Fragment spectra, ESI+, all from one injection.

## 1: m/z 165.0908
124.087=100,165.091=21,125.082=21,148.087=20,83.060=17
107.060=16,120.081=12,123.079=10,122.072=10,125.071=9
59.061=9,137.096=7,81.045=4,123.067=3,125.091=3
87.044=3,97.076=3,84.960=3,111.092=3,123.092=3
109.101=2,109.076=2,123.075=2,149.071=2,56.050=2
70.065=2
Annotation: Mass differences fit C2H2O to 123.079. By mass alone: 148.087 C8H10N3+, 137.096 C9H13O+, 125.071 C6H9N2O+, 124.087 C6H10N3+, 122.072 C6H8N3+, 120.081 C8H10N+, 107.060 C6H7N2+, 59.061 C2H7N2+. tR 410 s.

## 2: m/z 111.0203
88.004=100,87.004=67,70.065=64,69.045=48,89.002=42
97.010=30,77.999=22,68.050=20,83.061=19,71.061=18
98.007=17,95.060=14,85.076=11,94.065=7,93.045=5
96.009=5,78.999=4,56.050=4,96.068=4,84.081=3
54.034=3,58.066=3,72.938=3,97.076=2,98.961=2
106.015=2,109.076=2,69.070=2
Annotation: No annotation. tR 411 s.

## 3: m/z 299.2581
57.070=100 <C4H9+>,71.086=86 <C5H11+>,81.070=78 <C6H9+>,141.128=77 <C9H17O+>,184.889=70
97.101=60 <C7H13+>,83.086=55 <C6H11+>,89.060=55,69.070=50 <C5H9+>,95.086=47 <C7H11+>
123.117=42 <C9H15+>,67.055=38 <C5H7+>,109.101=33 <C8H13+>,111.117=30 <C8H15+>,299.259=30 <C18H35O3+ precursor>
107.086=28 <C8H11+>,245.227=24 <C18H29+ loss of 3 H2O>,133.086=24,133.101=23 <C10H13+>,55.055=23 <C4H7+>
263.237=21 <C18H31O+ loss of 2 H2O>,121.101=18 <C9H13+>,119.086=18 <C9H11+>,147.117=16 <C11H15+>,283.175=16
253.253=14 <C17H33O+ loss of CH2O2>,281.248=13 <C18H33O2+ loss of H2O>,161.132=12 <C12H17+>,185.889=12,175.148=11
186.912=11,151.112=10 <C10H15O+>,149.133=10 <C11H17+>,163.148=10 <C12H19+>,79.054=10 <C6H7+>
177.113=10
Annotation: Ion C18H35O3+, likely [M+H]+ of C18H34O3; structure open. Likely class: Fatty Acyls. tR 412 s.
Chance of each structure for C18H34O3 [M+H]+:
  9-Oxooctadecanoic acid, CCCCCCCCCC(=O)CCCCCCCC(=O)O (0.30)
  10-Oxooctadecanoic acid, CCCCCCCCC(=O)CCCCCCCCC(=O)O (0.05)
  FA 18:1+1O, CCCCCCCCC1OC1CCCCCCCC(=O)O (0.04)
  none of these (0.61)

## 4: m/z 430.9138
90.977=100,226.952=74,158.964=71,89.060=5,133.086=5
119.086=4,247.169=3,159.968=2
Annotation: Likely salt cluster ion: C6H6O12Na7+. tR 413 s.

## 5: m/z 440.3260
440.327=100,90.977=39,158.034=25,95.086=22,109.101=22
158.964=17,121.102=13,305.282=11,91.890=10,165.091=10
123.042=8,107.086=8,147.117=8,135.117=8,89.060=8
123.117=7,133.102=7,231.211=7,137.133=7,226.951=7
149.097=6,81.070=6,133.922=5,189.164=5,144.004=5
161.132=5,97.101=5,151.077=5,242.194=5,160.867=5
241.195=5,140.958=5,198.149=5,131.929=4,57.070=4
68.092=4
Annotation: By mass alone: 161.132 C12H17+, 149.097 C10H13O+, 147.117 C11H15+, 137.133 C10H17+, 135.117 C10H15+, 133.102 C10H13+, 123.117 C9H15+, 121.102 C9H13+, 109.101 C8H13+, 107.086 C8H11+, 97.101 C7H13+, 95.086 C7H11+, 89.060 C4H9O2+, 81.070 C6H9+, 57.070 C4H9+. Often a marker: 89.060 (polyethylene glycol unit); isomers are possible. tR 416 s.

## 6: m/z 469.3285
187.037=100 <C9H8NaO3+>,469.330=39 <C28H46NaO4+ precursor>,89.060=22,95.086=12 <C7H11+>,57.070=12 <C4H9+>
341.206=10,109.101=10 <C8H13+>,69.070=10 <C5H9+>,81.070=9 <C6H9+>,71.086=9 <C5H11+>
457.553=8,62.982=8,280.161=8,105.070=7 <C8H9+>,128.954=7
374.785=7,245.927=7,58.052=7,67.078=7,92.044=6
222.902=6,90.973=6,90.977=6,154.859=6
Annotation: Tentative composition C28H46NaO4+. tR 417 s.

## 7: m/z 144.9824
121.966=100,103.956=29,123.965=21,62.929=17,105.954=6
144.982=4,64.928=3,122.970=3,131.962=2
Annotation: Likely inorganic or metal-containing ion. tR 417 s.

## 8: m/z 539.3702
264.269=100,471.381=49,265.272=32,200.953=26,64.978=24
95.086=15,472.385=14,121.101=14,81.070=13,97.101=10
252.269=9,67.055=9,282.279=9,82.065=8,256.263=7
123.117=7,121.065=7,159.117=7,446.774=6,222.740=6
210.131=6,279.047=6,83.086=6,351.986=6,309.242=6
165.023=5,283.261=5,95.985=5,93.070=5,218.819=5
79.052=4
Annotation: The ion is C32H52NaO5+. This ion alone may not settle the call. Much of the strong signal is not assigned to this ion. tR 420 s.

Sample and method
Organism: Homo sapiens
Acquired on: Q Exactive
Study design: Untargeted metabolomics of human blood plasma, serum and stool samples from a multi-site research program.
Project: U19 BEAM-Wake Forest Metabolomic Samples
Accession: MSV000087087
